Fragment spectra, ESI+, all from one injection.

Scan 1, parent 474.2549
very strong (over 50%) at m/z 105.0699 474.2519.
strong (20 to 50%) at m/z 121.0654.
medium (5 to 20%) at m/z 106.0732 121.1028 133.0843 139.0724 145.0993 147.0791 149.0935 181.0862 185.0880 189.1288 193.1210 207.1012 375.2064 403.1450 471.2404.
Low-mass fragments fit 121.0654 C8H9O+, 105.0699 C8H9+. Eluted at 5.9 min.

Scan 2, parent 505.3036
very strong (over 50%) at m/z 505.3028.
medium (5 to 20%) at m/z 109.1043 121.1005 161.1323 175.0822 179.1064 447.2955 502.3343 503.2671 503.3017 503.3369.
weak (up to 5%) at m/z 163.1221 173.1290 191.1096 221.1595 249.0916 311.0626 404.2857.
Low-mass fragments fit 163.1221 C10H15N2+, 161.1323 C12H17+, 121.1005 C9H13+. Eluted at 4.8 min.

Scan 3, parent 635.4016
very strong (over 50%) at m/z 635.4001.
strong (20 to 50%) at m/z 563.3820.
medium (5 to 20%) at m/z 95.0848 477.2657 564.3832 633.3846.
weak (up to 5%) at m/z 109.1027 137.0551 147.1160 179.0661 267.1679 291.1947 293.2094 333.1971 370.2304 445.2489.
Low-mass fragments fit 147.1160 C11H15+, 95.0848 C7H11+. Eluted at 5.6 min.

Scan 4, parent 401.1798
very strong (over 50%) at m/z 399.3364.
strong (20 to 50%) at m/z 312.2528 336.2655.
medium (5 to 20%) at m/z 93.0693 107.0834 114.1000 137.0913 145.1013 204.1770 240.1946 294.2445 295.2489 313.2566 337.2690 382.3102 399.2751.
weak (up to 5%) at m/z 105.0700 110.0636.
Low-mass fragments fit 145.1013 C11H13+, 93.0693 C7H9+. Eluted at 4.5 min.

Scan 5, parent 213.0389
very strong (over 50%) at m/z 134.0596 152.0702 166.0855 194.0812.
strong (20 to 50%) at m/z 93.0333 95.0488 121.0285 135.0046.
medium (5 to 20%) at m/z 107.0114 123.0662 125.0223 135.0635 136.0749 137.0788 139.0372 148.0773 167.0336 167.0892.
Best ion formula, uncertain: C9H9O6+. Much of the strong signal is not assigned to this ion. Eluted at 0.4 min.

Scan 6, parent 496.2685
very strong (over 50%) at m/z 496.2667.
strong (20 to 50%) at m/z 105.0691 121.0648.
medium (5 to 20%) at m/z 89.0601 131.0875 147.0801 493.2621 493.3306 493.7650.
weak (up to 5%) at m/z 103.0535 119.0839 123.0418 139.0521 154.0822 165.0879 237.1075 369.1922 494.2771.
Low-mass fragments fit 105.0691 C8H9+, 103.0535 C8H7+, 89.0601 C4H9O2+. Often a marker: 89.0601 (polyethylene glycol unit); isomers are possible. Eluted at 5.9 min.

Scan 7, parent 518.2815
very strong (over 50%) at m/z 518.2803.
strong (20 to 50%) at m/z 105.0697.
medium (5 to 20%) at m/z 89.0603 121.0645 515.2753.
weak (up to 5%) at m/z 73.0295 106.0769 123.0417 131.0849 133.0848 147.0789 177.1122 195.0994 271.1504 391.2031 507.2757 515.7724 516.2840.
Low-mass fragments fit 131.0849 C10H11+, 105.0697 C8H9+, 89.0603 C4H9O2+. Often a marker: 89.0603 (polyethylene glycol unit); isomers are possible. Eluted at 5.9 min.

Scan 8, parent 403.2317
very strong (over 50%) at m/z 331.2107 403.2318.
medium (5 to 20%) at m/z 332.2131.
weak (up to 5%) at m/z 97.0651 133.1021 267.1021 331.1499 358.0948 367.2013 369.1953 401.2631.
Likely formula C18H36O8 ([M+Na]+, ion C18H36NaO8+). Eluted at 4.2 min.
Assigned peaks: 331.2107 = C17H31O6+ (loss of CH5NaO2); 403.2318 = C18H36NaO8+ (precursor)
Structure candidates for C18H36O8 [M+Na]+, most likely first: CC(O)COC(C)COC(C)COC(C)COC(C)COCCC(=O)O (30%); CCC(C)COCCOCCOCCOCCOCCOCCC(=O)O (12%); CC(O)COC(C)COC(C)COC(C)COC(C)COC(C)C(=O)O (in silico) (3%); none of these (55%)

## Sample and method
Species: Ceratotherium simum simum
Mass spectrometer: maXis
Preparation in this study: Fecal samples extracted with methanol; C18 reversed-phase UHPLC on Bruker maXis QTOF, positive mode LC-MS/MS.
This injection: material: feces; method: C18 UHPLC, Bruker maXis QTOF, positive mode; extract: methanol
Study: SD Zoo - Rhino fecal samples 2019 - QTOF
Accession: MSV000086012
